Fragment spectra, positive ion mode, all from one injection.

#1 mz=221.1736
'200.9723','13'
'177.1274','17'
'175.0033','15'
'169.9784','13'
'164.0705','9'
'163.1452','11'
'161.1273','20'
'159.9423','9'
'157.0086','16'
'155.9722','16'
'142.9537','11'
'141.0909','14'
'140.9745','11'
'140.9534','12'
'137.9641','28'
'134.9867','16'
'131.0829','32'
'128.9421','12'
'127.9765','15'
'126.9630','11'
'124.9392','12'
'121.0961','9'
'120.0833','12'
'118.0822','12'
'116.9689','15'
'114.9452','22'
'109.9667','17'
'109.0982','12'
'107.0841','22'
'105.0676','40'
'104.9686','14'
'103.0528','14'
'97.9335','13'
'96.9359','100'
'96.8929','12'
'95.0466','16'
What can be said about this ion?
Unassigned. RT 12.9 min.

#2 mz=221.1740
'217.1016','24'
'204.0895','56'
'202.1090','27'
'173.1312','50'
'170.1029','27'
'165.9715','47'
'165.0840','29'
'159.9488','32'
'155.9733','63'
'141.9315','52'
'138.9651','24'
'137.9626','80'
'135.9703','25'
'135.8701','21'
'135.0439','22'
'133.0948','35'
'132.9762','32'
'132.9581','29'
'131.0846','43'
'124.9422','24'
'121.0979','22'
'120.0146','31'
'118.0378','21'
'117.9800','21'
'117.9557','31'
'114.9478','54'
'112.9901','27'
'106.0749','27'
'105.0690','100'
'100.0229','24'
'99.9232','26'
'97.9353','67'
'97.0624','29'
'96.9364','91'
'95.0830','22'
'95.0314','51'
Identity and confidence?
Not annotated. RT 12.9 min.

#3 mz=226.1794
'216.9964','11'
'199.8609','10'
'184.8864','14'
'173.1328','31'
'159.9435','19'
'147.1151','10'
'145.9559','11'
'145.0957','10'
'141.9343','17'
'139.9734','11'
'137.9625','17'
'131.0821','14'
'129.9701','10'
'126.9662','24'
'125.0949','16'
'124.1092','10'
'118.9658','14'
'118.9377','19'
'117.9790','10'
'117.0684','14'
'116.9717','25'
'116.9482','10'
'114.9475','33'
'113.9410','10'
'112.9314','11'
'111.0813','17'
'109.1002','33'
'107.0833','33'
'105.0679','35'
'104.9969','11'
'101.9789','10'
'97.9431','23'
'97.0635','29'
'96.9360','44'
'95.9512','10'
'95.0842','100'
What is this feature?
Best ion formula, uncertain: C13H24NO2+. Much of the strong signal is not assigned to this ion. RT 12.9 min.

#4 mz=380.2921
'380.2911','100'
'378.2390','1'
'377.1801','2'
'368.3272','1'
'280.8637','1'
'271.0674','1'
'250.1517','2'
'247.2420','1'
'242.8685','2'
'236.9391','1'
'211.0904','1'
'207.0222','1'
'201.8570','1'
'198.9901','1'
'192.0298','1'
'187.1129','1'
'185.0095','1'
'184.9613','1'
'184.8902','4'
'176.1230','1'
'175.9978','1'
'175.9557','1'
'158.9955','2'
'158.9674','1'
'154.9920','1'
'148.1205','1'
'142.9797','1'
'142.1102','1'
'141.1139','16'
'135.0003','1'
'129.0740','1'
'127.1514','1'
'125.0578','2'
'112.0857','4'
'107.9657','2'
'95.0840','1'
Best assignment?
The ion is C24H39NNaO+. Another ion of the same compound would help confirm this. RT 13.0 min.

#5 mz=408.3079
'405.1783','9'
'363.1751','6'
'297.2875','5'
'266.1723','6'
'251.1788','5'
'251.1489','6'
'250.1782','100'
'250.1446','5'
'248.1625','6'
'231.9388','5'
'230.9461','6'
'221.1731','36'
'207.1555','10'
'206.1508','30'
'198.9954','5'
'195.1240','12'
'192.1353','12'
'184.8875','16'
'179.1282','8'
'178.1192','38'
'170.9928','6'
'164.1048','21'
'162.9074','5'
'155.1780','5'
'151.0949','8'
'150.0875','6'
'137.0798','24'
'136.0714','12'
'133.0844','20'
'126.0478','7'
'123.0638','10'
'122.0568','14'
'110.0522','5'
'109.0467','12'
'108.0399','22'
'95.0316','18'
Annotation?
Low-mass fragments fit 155.1780 C11H23+. Formula candidates: C24H42NO4+ (score 0.23, explains 80%). RT 13.1 min.

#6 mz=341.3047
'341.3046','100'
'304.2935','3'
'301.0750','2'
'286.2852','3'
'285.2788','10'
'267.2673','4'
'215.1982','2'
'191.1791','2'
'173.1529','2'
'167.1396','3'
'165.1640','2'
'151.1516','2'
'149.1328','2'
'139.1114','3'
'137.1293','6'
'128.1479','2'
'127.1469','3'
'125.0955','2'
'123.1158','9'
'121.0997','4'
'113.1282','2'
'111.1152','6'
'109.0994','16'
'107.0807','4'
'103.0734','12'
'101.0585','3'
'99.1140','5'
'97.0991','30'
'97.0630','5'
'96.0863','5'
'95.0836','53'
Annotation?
Low-mass fragments fit 127.1469 C9H19+, 123.1158 C9H15+, 121.0997 C9H13+, 111.1152 C8H15+, 109.0994 C8H13+. RT 13.5 min.

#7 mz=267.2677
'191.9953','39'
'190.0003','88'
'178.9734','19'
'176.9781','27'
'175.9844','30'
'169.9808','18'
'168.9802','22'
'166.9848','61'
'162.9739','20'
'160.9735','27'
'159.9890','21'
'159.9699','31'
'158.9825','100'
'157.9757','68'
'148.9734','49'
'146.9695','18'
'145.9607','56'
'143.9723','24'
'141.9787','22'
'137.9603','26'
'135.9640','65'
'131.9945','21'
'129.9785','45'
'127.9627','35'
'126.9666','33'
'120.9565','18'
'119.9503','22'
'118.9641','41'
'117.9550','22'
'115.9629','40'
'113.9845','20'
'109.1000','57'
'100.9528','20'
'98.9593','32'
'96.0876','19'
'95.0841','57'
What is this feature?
Best ion formula, uncertain: C18H35O+. A better scan would help confirm this. Much of the strong signal is not assigned to this ion. RT 13.5 min.

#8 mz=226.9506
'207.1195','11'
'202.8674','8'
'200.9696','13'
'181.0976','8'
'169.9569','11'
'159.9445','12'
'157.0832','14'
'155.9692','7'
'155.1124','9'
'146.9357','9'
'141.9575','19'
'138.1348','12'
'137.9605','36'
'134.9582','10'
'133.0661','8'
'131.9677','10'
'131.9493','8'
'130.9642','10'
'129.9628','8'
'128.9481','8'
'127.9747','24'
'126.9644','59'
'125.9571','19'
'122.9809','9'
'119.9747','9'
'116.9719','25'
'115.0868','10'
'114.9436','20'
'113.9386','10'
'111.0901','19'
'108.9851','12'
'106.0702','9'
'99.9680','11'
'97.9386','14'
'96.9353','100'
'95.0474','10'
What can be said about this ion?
Reads as inorganic or metal-containing ion. (p = 0.65). RT 13.6 min.

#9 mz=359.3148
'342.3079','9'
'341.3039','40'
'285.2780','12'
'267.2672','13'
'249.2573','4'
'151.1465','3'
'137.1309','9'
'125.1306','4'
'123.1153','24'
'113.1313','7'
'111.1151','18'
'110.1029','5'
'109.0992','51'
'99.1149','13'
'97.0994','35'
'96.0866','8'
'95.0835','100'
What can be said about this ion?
The ion is C21H43O4+. RT 13.6 min.

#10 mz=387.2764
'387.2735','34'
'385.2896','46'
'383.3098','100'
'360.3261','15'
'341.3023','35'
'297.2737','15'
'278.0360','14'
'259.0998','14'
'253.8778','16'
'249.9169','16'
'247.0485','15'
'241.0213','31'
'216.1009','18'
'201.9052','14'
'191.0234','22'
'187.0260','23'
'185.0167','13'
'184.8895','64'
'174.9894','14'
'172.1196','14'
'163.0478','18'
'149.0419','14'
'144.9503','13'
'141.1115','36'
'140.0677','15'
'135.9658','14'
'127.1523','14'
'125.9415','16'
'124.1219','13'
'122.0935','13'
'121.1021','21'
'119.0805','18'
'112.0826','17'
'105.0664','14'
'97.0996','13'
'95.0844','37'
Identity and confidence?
Low-mass fragments fit 141.1115 C6H13N4+, 97.0996 C7H13+, 95.0844 C7H11+. RT 13.7 min.

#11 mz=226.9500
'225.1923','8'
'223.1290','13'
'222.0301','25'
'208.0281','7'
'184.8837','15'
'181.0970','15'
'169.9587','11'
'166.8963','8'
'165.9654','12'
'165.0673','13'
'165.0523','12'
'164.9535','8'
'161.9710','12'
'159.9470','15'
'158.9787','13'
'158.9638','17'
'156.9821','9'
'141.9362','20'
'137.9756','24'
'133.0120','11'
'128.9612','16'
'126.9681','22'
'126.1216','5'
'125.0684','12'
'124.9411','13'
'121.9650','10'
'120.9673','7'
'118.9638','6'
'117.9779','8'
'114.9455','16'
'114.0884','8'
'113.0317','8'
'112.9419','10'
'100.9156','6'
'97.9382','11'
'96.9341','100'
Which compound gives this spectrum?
Reads as inorganic or metal-containing ion. (p = 0.65). RT 14.0 min.

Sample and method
Organism or sample type: Xenorhabdus
Acquired on: impact
Preparation in this study: Bacterial culture extracts analysed by UPLC-HRMS on a Bruker impact QTOF instrument.
Project: Xenorhabdus Photorhabdus GoetheUni
